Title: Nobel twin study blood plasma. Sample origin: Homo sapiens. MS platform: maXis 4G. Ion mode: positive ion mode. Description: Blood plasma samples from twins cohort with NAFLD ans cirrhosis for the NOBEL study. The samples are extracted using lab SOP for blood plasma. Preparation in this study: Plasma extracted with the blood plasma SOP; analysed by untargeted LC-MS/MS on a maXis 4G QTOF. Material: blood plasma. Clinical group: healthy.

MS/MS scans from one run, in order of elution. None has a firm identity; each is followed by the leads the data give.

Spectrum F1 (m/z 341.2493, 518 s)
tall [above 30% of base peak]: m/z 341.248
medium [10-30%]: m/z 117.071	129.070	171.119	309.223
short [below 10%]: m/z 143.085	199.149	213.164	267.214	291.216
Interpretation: Tentatively the lipid FA 22:6;O methyl ester (C23H34O3, [M+H-H2O]+).
Fragment ions: 117.071: C9H9+; 129.070: C10H9+; 143.085: C11H11+ (C12H22O2 lost); 171.119: C13H15+ (C10H18O2 lost); 199.149: C15H19+ (C8H14O2 lost); 213.164: C16H21+ (C7H12O2 lost); 267.214: C20H27+ (C3H6O2 lost); 309.223: C22H29O+ (CH4O lost); 341.248: precursor

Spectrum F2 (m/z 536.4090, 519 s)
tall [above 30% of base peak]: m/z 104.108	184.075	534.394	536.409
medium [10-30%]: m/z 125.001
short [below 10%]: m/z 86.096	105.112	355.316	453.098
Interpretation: Tentatively the lipid LPC O-20:1 (C28H58NO6P, [M+H]+).
Fragment ions: 86.096: C5H12N+; 104.108: C5H14NO+; 125.001: C2H6O4P+; 184.075: C5H15NO4P+; 536.409: precursor

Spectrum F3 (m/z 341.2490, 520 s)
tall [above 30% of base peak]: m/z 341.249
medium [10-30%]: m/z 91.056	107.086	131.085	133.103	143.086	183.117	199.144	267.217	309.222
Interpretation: Tentative composition C23H33O2+.
Fragment ions: 107.086: C8H11+; 133.103: C10H13+; 143.086: C11H11+ (C12H22O2 lost); 183.117: C14H15+ (C9H18O2 lost); 309.222: C22H29O+ (CH4O lost); 341.249: precursor

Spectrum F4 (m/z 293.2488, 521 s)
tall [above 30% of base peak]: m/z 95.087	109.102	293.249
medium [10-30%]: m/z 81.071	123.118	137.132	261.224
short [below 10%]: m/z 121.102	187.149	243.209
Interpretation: Tentatively the lipid FA 18:3 methyl ester (C19H32O2, [M+H]+).
Fragment ions: 81.071: C6H9+; 95.087: C7H11+ (C12H22O2 lost); 109.102: C8H13+ (C11H20O2 lost); 121.102: C9H13+ (C10H20O2 lost); 123.118: C9H15+ (C10H18O2 lost); 137.132: C10H17+ (C9H16O2 lost); 261.224: C18H29O+ (CH4O lost); 293.249: precursor

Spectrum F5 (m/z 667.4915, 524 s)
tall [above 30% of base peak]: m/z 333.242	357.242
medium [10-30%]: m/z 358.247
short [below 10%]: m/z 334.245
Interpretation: Candidate ion formulas, none certain: C35H72O9P+ (97% of fragment height). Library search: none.

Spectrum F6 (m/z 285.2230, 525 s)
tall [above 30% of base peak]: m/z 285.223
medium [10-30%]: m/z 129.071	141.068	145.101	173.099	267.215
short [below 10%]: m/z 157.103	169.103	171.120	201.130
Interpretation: Tentative composition C20H29O+.

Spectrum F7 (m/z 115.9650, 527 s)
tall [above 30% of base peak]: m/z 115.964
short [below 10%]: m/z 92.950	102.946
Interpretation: Reads as inorganic or metal-containing ion. This scan alone may not settle the call.

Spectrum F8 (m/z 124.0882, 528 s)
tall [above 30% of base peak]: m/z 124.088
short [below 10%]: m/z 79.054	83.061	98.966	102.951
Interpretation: Tentative composition C6H10N3+. This scan alone may not settle the call.

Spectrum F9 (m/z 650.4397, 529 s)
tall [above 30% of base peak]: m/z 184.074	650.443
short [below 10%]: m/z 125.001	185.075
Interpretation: Tentatively the lipid PC 25:1;O (C33H64NO9P, [M+H]+).
Fragment ions: 125.001: C2H6O4P+; 184.074: C5H15NO4P+; 650.443: precursor

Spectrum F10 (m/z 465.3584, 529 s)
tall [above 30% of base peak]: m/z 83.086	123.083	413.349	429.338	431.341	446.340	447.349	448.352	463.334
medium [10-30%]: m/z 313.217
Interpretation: Ion formula C28H49O5+; adduct and structure open.

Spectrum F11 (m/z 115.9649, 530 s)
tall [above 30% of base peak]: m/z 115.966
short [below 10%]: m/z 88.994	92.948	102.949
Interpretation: Reads as inorganic or metal-containing ion. This scan alone may not settle the call.

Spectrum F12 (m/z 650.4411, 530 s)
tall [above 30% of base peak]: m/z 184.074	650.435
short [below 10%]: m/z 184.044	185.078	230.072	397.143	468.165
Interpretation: Likely the lipid PC 25:1;O (C33H64NO9P, [M+H]+).
Fragment ions: 184.074: C5H15NO4P+; 650.435: precursor

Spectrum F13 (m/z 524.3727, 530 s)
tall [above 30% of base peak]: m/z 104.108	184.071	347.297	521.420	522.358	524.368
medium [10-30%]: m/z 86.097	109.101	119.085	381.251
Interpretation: Low-mass fragments fit 104.108 C5H14NO+, 86.097 C5H12N+. Commonly read as 104.108 (choline), though other structures fit. No formula scored well. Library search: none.

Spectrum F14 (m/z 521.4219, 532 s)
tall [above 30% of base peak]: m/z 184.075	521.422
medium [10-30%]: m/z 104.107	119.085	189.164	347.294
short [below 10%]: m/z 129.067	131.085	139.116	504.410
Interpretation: Low-mass fragments fit 104.107 C5H14NO+. Commonly read as 104.107 (choline), though other structures fit. No formula scored well. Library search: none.

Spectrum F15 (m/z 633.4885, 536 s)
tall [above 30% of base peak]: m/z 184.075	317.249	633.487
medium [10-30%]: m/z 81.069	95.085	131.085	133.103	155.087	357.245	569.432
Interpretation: The ion at 317.249 would be the monomer if this is a proton-bound dimer. Low-mass fragments fit 155.087 C12H11+, 133.103 C10H13+. No formula scored well. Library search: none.

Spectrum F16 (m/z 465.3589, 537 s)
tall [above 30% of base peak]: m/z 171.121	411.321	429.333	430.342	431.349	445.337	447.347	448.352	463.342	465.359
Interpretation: Tentative composition C28H49O5+.

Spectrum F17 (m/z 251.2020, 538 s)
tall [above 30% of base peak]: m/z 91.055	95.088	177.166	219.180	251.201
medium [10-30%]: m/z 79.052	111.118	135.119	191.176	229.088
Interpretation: Tentative composition C16H27O2+. Some main peaks are unassigned, so the spectrum may be mixed.

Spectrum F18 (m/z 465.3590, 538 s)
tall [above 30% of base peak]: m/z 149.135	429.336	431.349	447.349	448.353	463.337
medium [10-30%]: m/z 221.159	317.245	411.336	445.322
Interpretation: Tentative composition C28H49O5+.

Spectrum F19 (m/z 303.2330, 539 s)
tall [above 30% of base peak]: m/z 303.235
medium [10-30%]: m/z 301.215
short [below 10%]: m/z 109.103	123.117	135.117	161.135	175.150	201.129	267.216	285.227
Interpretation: Ion formula C20H31O2+; adduct and structure open.

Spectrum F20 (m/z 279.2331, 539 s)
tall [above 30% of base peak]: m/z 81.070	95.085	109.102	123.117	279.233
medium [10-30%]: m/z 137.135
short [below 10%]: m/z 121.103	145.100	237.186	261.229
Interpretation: Likely the lipid FA 18:3 (C18H30O2, [M+H]+).
Fragment ions: 81.070: C6H9+ (C12H22O2 lost); 95.085: C7H11+ (C11H20O2 lost); 109.102: C8H13+ (C10H18O2 lost); 121.103: C9H13+ (C9H18O2 lost); 123.117: C9H15+ (C9H16O2 lost); 237.186: C15H25O2+ (C3H6 lost); 279.233: precursor

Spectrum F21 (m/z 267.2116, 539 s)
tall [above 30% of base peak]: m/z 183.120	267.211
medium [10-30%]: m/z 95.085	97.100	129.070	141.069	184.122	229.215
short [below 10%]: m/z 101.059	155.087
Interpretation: Tentative composition C20H27+. This scan alone may not settle the call.

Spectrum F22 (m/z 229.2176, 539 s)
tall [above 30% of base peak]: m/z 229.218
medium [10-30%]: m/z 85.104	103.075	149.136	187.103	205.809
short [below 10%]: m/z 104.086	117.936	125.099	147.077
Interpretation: Tentative composition C14H29O2+.

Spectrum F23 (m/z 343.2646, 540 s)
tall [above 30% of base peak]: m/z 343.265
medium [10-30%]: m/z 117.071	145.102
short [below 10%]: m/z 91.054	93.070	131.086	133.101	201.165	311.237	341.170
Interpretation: Tentative composition C23H35O2+.
Fragment ions: 91.054: C7H7+; 93.070: C7H9+; 117.071: C9H9+; 131.086: C10H11+; 133.101: C10H13+; 145.102: C11H13+ (C12H22O2 lost); 201.165: C15H21+ (C8H14O2 lost); 311.237: C22H31O+ (CH4O lost); 343.265: precursor

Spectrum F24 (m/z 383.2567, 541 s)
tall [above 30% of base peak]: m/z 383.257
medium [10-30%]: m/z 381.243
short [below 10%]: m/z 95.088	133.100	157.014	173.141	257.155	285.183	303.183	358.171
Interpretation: No formula scored well. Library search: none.

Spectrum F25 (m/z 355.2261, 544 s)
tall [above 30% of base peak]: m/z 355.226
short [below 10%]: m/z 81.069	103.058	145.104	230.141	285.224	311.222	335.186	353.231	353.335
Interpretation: Tentative composition C21H32NaO3+. This scan alone may not settle the call.

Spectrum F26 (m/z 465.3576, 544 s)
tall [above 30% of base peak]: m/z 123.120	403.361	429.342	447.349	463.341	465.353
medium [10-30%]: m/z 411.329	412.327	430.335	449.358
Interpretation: Neutral losses: H2O to 447.349, 3 H2O to 411.329. No formula scored well. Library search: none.

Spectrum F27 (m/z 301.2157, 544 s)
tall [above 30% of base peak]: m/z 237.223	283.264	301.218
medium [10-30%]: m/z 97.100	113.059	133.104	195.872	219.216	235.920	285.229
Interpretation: Ion formula C18H30NaO2+; adduct and structure open. Another ion of the same compound would help confirm this.

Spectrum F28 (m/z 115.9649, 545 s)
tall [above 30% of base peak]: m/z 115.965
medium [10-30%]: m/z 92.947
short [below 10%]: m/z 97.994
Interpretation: Reads as inorganic or metal-containing ion. This scan alone may not settle the call.

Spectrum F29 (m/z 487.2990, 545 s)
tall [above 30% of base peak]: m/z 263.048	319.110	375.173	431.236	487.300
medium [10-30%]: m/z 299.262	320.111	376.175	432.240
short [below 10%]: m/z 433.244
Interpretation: Tentatively CC(C)(C)c1cc2c(c(C(C)(C)C)c1)OP(=O)(O)Oc1c(cc(C(C)(C)C)cc1C(C)(C)C)C2 (C29H43O4P, [M+H]+).
Candidates for C29H43O4P [M+H]+, with the chance of each: CC(C)(C)c1cc2c(c(C(C)(C)C)c1)OP(=O)(O)Oc1c(cc(C(C)(C)C)cc1C(C)(C)C)C2 (0.54); COP1(=O)Oc2c(cc(C(C)(C)C)cc2C(C)(C)C)-c2cc(C(C)(C)C)cc(C(C)(C)C)c2O1 (0.03); CC(C)(C)c1cc(C(C)(C)C)c2cc1Cc1cc(c(C(C)(C)C)cc1C(C)(C)C)OP(=O)(O)O2 (0.03); not listed (0.40)
Fragment ions: 263.048: C13H12O4P+; 319.110: C17H20O4P+ (C12H24 lost); 375.173: C21H28O4P+ (C8H16 lost); 431.236: C25H36O4P+ (C4H8 lost); 487.300: precursor

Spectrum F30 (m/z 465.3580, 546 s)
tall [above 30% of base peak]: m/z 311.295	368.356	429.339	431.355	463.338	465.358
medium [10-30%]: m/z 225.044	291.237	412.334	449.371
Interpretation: Ion formula C28H49O5+; adduct and structure open. This scan alone may not settle the call.
